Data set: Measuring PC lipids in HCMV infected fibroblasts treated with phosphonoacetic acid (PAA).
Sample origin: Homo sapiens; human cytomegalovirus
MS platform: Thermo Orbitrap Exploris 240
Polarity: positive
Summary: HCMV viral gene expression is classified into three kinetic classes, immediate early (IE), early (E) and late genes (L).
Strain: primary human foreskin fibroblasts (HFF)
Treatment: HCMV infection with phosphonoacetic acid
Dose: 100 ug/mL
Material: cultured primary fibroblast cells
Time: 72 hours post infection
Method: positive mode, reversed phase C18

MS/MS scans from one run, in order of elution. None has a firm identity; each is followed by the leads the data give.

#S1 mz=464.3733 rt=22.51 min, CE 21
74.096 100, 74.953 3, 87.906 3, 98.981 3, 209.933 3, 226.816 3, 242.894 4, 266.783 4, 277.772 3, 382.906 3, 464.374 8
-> Best ion formula, uncertain: C28H50NO4+. This scan alone may not settle the call.
Assigned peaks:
- 74.096 C4H12N+
- 464.374 C28H50NO4+ (precursor)

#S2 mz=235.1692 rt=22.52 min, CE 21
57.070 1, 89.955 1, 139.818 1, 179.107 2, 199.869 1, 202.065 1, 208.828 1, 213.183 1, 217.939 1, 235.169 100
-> Best ion formula, uncertain: C15H23O2+.

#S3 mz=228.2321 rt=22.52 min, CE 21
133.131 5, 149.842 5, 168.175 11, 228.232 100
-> Ion C14H30NO+, likely [M+H]+ of C14H29NO; structure open.
Assigned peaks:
- 168.175 C11H22N+ (loss of C3H8O)
- 228.232 C14H30NO+ (precursor)

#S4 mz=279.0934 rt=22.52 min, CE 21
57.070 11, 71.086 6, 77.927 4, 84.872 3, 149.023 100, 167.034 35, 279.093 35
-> No confident formula. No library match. The spectrum may be mixed.

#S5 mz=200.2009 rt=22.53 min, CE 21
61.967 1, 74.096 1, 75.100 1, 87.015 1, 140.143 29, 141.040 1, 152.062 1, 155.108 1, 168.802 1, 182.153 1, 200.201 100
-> Ion formula C12H26NO+; adduct and structure open. This scan alone may not settle the call.
Assigned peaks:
- 140.143 C9H18N+ (loss of C3H8O)
- 200.201 C12H26NO+ (precursor)

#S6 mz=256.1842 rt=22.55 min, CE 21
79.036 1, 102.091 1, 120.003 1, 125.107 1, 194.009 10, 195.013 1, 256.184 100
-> No confident formula. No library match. The spectrum may be mixed.

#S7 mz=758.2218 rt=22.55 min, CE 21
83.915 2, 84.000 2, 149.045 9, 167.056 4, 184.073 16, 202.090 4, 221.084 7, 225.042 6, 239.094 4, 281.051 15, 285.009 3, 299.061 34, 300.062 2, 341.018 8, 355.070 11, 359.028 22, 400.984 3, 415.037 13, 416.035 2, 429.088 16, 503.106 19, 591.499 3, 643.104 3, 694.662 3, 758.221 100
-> No confident formula. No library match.

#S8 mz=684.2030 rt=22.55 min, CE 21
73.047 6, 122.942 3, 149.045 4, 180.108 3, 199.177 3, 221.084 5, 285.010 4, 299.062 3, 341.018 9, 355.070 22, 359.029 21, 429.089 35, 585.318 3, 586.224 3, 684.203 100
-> Reads as siloxane background ion.

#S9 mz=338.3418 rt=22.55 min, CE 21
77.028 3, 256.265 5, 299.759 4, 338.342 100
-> Best ion formula, uncertain: C22H44NO+. This scan alone may not settle the call.

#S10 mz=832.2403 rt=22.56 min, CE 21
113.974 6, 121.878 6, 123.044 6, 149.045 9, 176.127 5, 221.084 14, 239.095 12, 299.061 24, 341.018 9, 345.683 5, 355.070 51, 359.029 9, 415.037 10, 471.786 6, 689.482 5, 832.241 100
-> Reads as siloxane background ion.

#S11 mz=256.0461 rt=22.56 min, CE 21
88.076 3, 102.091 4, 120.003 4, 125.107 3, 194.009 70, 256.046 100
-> Ion formula C11H14NO2S2+; adduct and structure open. This scan alone may not settle the call. The spectrum may be mixed.
Assigned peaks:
- 88.076 C4H10NO+ (loss of C7H4OS2)
- 194.009 C9H8NS2+ (loss of C2H6O2)
- 256.046 C11H14NO2S2+ (precursor)

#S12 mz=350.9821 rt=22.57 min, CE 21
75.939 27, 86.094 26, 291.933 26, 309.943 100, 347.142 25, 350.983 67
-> Reads as inorganic or metal-containing ion.

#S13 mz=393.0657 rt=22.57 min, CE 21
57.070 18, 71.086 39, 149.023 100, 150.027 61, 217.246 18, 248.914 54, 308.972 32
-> Ranked ion formulas (unconfirmed): C14H22BrN2O6+ (score 0.11, explains 91%). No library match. The spectrum may be mixed.

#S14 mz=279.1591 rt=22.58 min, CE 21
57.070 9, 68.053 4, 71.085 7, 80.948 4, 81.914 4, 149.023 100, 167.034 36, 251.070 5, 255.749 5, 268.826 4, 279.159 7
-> [M+H]+ of C16H22O4; best candidate, uncertain: MEHP, CCCCC(CC)COC(=O)c1ccccc1C(=O)O. Likely class: Benzene and substituted derivatives.
Chance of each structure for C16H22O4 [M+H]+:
- MEHP, CCCCC(CC)COC(=O)c1ccccc1C(=O)O: 0.66
- Octyl hydrogen phthalate, CCCCCCCCOC(=O)c1ccccc1C(=O)O: 0.04
- not listed: 0.30
Assigned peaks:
- 57.070 C4H9+
- 71.085 C5H11+
- 149.023 C8H5O3+ (loss of C8H18O)
- 167.034 C8H7O4+ (loss of C8H16)
- 279.159 C16H23O4+ (precursor)

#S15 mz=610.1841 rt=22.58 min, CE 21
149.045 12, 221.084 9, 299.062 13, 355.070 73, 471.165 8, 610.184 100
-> Reads as siloxane background ion. This scan alone may not settle the call.

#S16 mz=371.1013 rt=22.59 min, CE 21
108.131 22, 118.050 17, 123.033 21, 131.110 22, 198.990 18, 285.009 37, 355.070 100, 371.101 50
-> Reads as siloxane background ion. This scan alone may not settle the call.

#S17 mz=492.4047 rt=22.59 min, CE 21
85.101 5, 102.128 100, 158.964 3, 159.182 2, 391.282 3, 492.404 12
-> [M+H]+ of C30H53NO4; best candidate, uncertain: CCCCCCNC(=O)CCC(C)C1CCC2C3C(O)CC4CC(O)CCC4(C)C3CC(O)C12C.
Chance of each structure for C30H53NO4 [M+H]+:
- CCCCCCNC(=O)CCC(C)C1CCC2C3C(O)CC4CC(O)CCC4(C)C3CC(O)C12C: 0.51
- CCCCCCNC(=O)CCC(C)C1CCC2C3C(O)C(O)C4CC(O)CCC4(C)C3CCC12C (in silico): 0.04
- not listed: 0.45
Assigned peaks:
- 85.101 C6H13+
- 102.128 C6H16N+
- 492.404 C30H54NO4+ (precursor)

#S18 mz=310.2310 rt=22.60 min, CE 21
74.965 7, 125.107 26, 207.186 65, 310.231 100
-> [M+H]+ of C17H31N3S; best candidate, uncertain: N,N'-dicyclohexylthiomorpholine-4-carboximidamide, C1CCC(N=C(NC2CCCCC2)N2CCSCC2)CC1. This scan alone may not settle the call.
Chance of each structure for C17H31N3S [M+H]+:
- N,N'-dicyclohexylthiomorpholine-4-carboximidamide, C1CCC(N=C(NC2CCCCC2)N2CCSCC2)CC1: 0.52
- not listed: 0.48
Assigned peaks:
- 125.107 C7H13N2+ (loss of C10H19NS)
- 207.186 C13H23N2+ (loss of C4H9NS)
- 310.231 C17H32N3S+ (precursor)

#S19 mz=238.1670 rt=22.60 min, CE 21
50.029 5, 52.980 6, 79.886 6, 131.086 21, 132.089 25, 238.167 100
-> Ion formula C18H21+; adduct and structure open. What was isolated is the M+1 isotope of that ion.
